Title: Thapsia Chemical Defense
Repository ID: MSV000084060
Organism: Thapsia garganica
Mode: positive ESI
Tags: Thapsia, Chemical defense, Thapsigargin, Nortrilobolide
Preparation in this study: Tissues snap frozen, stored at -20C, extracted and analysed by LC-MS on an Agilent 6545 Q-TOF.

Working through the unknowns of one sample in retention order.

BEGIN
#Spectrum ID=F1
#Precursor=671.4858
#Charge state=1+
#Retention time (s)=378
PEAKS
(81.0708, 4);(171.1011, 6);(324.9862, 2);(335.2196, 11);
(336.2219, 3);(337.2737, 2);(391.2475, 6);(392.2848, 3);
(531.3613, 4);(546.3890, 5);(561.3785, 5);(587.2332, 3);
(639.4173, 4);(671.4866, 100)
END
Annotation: Ion formula probably C39H68NaO7+. A better scan would help confirm this.
Annotated peaks: 81.0708 C6H9+; 171.1011 C9H15O3+; 337.2737 C21H37O3+; 531.3613 C30H52NaO6+; 671.4866 C39H68NaO7+ (precursor)
Chance of each structure for C39H68O7 [M+Na]+: Uvaricin, CCCCCCCCCCC(OC(C)=O)C1CCC(C2CCC(C(O)CCCCCCCCCCCCC3=CC(C)OC3=O)O2)O1, p=0.16; CCCCCCCCCCCCC(OC(C)=O)C1CCC(C(CCCCCCCCCCCCC2=CC(C)OC2=O)OC(C)=O)O1, p=0.03; CCCCCCCCCCC(OC(C)=O)C1CCC(C2CCC(C(O)CCCCCCCCCCCCC3C=C(C)OC3=O)O2)O1, p=0.03; not listed, p=0.78

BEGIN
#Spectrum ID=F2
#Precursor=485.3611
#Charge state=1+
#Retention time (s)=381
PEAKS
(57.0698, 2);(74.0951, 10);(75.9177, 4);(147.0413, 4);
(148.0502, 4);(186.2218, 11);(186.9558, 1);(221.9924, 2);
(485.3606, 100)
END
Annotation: The ion is C29H50NaO4+. Another ion of the same compound would help confirm this.

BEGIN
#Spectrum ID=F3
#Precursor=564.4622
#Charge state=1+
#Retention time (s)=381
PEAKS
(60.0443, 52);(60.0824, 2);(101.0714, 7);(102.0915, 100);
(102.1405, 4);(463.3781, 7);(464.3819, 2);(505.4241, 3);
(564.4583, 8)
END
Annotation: Ion formula probably C32H63NNaO5+. Another ion of the same compound would help confirm this.
Annotated peaks: 60.0443 C2H6NO+; 102.0915 C5H12NO+; 564.4583 C32H63NNaO5+ (precursor)

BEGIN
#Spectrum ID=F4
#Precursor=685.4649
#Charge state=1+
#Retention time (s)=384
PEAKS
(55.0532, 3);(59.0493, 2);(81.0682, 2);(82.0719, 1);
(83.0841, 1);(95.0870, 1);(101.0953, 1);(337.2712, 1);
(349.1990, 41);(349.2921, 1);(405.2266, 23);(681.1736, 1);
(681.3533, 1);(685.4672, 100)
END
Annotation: Ion formula probably C39H66NaO8+.
Annotated peaks: 55.0532 C4H7+; 59.0493 C3H7O+; 685.4672 C39H66NaO8+ (precursor)
Chance of each structure for C39H66O8 [M+Na]+: CCCCCC=CCC=CCCCCCCCC(=O)OCC(O)COC(=O)CC=CCC1C(O)CC(O)C1C=CC(O)CCCCC (in silico), p=0.05; CCCCCC=CCC=CCCCCCCCC(=O)OC(CO)COC(=O)CC=CCC1C(O)CC(O)C1C=CC(O)CCCCC (in silico), p=0.04; CCCCCC=CCC=CCCCCCCCC(=O)OCC(CO)OC(=O)CC=CCC1C(O)CC(O)C1C=CC(O)CCCCC (in silico), p=0.03; not listed, p=0.88

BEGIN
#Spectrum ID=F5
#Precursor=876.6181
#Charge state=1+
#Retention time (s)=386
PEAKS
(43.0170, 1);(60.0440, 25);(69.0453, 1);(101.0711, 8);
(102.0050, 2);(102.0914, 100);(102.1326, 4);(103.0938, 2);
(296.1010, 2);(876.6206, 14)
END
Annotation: By mass alone: 101.0711 C4H9N2O+, 60.0440 C2H6NO+.

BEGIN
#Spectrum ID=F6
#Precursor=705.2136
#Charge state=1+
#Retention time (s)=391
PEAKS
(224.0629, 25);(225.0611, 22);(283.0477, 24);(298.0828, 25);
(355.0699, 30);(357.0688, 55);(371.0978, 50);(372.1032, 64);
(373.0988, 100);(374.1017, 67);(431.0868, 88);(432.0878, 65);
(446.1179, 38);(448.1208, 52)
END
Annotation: Reads as siloxane background ion. A better scan would help confirm this.

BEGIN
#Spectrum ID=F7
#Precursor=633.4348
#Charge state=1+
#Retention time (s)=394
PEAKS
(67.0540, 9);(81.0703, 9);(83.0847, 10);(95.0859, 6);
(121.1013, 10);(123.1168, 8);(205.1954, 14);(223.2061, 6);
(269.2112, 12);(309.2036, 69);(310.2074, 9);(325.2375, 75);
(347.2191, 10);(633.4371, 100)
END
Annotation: By mass alone: 123.1168 C9H15+, 121.1013 C9H13+, 95.0859 C7H11+, 83.0847 C6H11+, 81.0703 C6H9+, 67.0540 C5H7+.

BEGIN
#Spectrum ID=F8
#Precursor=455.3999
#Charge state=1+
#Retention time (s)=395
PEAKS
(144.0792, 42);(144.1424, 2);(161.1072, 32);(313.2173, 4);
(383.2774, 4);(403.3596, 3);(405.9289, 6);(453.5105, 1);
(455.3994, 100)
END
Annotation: The ion is C30H51N2O+. A better scan would help confirm this.

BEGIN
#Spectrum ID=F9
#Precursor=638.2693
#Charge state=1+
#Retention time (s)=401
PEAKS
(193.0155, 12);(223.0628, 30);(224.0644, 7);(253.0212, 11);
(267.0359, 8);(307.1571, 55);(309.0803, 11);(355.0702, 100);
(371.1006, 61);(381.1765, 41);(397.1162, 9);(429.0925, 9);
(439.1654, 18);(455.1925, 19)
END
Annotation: Reads as siloxane background ion.

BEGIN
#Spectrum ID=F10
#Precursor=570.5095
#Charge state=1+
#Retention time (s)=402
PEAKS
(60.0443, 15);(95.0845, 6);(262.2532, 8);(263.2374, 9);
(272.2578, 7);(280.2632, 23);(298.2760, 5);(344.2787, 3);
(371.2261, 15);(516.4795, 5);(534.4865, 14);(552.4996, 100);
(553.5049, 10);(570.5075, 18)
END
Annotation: Tentatively the lipid Cer 34:1;O4 (C34H67NO5, [M+H]+).
Annotated peaks: 60.0443 C2H6NO+; 95.0845 C7H11+; 262.2532 C18H32N+; 263.2374 C18H31O+; 272.2578 C16H34NO2+; 280.2632 C18H34NO+; 516.4795 C34H62NO2+ (3 H2O lost); 534.4865 C34H64NO3+ (2 H2O lost); 552.4996 C34H66NO4+ (H2O lost); 570.5075 C34H68NO5+ (precursor)

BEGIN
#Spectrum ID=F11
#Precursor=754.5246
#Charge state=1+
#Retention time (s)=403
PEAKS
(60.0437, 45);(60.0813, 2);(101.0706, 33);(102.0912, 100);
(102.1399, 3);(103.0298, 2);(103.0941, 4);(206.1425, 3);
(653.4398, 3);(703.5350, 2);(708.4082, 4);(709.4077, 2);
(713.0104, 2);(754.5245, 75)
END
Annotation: By mass alone: 101.0706 C4H9N2O+, 60.0437 C2H6NO+.

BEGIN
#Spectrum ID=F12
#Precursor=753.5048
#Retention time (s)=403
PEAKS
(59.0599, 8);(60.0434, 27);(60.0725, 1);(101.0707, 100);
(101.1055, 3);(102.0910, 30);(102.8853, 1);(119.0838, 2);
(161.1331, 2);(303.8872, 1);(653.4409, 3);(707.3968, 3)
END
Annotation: By mass alone: 101.0707 C4H9N2O+, 60.0434 C2H6NO+, 59.0599 C2H7N2+.

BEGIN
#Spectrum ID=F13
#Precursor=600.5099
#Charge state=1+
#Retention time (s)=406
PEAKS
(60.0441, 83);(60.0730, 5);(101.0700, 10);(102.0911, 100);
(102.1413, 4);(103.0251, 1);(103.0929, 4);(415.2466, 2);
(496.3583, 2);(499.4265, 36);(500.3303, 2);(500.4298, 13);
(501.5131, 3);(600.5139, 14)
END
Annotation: By mass alone: 101.0700 C4H9N2O+, 60.0441 C2H6NO+. Candidate ion formulas, none certain: C37H66N3O3+, score 0.15.

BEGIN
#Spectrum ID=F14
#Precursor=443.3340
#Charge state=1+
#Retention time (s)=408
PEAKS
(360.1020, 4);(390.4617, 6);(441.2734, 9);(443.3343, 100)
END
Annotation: Ion formula probably C23H48NaO6+. A better scan would help confirm this.

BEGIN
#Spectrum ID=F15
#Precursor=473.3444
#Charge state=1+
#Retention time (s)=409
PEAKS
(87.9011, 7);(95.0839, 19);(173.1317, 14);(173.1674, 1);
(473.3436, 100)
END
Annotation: Likely formula C24H50O7 ([M+Na]+, ion C24H50NaO7+). A better scan would help confirm this.
Annotated peaks: 173.1317 C13H17+; 473.3436 C24H50NaO7+ (precursor)
Chance of each structure for C24H50O7 [M+Na]+: Hexaethylene glycol monododecyl ether, CCCCCCCCCCCCOCCOCCOCCOCCOCCOCCO, p=0.35; not listed, p=0.65

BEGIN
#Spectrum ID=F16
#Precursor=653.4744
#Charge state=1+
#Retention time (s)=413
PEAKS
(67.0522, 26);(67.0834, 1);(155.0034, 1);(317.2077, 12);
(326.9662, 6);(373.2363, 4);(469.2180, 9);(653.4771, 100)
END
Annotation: Ion formula probably C39H66NaO6+.
Annotated peaks: 317.2077 C18H30NaO3+; 653.4771 C39H66NaO6+ (precursor)

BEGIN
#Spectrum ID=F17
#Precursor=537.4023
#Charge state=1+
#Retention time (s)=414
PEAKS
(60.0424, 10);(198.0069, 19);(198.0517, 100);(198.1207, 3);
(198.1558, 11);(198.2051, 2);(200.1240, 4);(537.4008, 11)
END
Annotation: Ion formula probably C27H58N2O6P+. A better scan would help confirm this.
Annotated peaks: 198.0517 C5H13NO5P+; 537.4008 C27H58N2O6P+ (precursor)

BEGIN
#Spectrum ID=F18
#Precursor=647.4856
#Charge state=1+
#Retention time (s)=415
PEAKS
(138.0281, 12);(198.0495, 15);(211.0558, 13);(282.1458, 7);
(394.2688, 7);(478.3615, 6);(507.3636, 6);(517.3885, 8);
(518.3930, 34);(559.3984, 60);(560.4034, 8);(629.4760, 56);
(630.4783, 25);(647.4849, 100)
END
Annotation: Ion formula probably C37H68NaO7+. Another ion of the same compound would help confirm this.
Annotated peaks: 282.1458 C15H22O5+•; 507.3636 C28H52NaO6+; 517.3885 C30H54NaO5+; 559.3984 C32H56NaO6+ (C5H12O lost); 629.4760 C37H66NaO6+ (H2O lost); 647.4849 C37H68NaO7+ (precursor)

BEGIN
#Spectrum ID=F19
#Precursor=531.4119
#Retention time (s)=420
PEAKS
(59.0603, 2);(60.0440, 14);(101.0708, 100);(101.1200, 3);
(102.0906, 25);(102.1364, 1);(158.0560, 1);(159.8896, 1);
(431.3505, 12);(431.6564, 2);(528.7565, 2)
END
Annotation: By mass alone: 101.0708 C4H9N2O+, 60.0440 C2H6NO+. Candidate ion formulas, none certain: C32H55N2O4+, score 0.12.

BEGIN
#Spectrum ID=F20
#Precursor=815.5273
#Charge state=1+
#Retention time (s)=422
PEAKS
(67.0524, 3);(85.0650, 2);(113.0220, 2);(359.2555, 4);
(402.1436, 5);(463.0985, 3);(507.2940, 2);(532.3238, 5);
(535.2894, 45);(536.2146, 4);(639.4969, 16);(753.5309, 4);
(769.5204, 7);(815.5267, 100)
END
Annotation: Mass differences fit CH2O2 to 769.5204, C6H8O6 to 639.4969.

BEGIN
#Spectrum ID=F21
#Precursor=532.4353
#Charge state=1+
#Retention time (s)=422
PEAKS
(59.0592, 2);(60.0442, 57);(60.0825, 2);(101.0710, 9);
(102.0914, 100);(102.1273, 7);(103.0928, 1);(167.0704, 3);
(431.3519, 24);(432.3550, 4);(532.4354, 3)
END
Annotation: By mass alone: 102.1273 C6H16N+, 101.0710 C4H9N2O+, 60.0442 C2H6NO+.

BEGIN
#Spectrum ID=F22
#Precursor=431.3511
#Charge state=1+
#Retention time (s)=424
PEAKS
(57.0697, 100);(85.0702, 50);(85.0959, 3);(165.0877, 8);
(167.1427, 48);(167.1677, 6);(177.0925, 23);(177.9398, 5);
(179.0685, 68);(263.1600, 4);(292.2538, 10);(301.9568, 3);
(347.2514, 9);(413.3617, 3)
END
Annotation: Ion formula probably C28H47O3+.
Annotated peaks: 57.0697 C4H9+; 167.1427 C11H19O+

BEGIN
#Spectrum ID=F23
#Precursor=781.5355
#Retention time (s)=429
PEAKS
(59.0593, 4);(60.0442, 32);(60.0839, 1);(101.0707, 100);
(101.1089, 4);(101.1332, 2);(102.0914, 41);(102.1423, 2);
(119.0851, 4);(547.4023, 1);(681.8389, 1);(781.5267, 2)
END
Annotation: By mass alone: 101.0707 C4H9N2O+, 60.0442 C2H6NO+.

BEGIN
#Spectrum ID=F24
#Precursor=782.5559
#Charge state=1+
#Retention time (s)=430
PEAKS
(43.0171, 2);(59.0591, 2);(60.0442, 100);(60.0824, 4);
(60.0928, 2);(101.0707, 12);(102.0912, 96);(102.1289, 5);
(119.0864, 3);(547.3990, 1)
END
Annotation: By mass alone: 101.0707 C4H9N2O+, 60.0442 C2H6NO+.

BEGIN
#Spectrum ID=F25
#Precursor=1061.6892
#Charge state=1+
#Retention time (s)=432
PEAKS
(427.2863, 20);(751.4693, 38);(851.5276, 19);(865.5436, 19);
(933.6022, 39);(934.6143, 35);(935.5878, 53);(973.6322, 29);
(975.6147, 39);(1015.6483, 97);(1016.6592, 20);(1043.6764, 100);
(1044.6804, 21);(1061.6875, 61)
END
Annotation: Mass differences fit H2O to 1043.6764, C2H6O to 1015.6483.

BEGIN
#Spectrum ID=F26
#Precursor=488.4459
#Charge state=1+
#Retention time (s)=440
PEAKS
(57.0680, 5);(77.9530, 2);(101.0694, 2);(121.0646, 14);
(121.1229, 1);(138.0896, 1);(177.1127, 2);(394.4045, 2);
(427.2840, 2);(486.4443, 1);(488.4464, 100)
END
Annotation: [M+H]+ of C32H57NO2; a weak lead is N-Tetracosanoyltyramine, CCCCCCCCCCCCCCCCCCCCCCCC(=O)NCCc1ccc(O)cc1 or something close to it. Class: Phenols.
Annotated peaks: 121.0646 C8H9O+; 394.4045 C26H52NO+ (C6H6O lost)
Chance of each structure for C32H57NO2 [M+H]+: N-Tetracosanoyltyramine, CCCCCCCCCCCCCCCCCCCCCCCC(=O)NCCc1ccc(O)cc1, p=0.66; N-docosyl-3-(4-methoxyphenyl)propanamide, CCCCCCCCCCCCCCCCCCCCCCNC(=O)CCc1ccc(OC)cc1, p=0.06; not listed, p=0.28

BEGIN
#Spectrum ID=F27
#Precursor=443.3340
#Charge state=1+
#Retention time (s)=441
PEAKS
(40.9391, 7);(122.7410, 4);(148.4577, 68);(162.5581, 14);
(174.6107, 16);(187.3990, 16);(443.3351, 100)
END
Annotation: Ion formula probably C23H48NaO6+. A better scan would help confirm this. Some main peaks are unassigned, so the spectrum may be mixed.

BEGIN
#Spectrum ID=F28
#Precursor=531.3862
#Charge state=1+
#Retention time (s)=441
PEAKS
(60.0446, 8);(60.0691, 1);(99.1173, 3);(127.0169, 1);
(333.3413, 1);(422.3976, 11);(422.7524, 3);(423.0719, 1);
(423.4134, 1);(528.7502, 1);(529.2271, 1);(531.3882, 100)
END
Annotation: Ion formula probably C27H56NaO8+. Another ion of the same compound would help confirm this.

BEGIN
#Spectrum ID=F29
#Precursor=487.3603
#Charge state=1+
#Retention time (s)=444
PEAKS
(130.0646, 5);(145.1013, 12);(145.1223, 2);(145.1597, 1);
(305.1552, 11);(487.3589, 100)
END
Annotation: [M+Na]+ of C25H52O7; a weak lead is CCCCCCCCCCCCCOCCOCCOCCOCCOCCOCCO or something close to it. A better scan would help confirm this.
Annotated peaks: 145.1013 C11H13+; 145.1223 C8H17O2+; 305.1552 C12H26NaO7+; 487.3589 C25H52NaO7+ (precursor)
Chance of each structure for C25H52O7 [M+Na]+: CCCCCCCCCCCCCOCCOCCOCCOCCOCCOCCO, p=0.50; CC(C)CCCCCCCCCCOCCOCCOCCOCCOCCOCCO, p=0.04; not listed, p=0.46
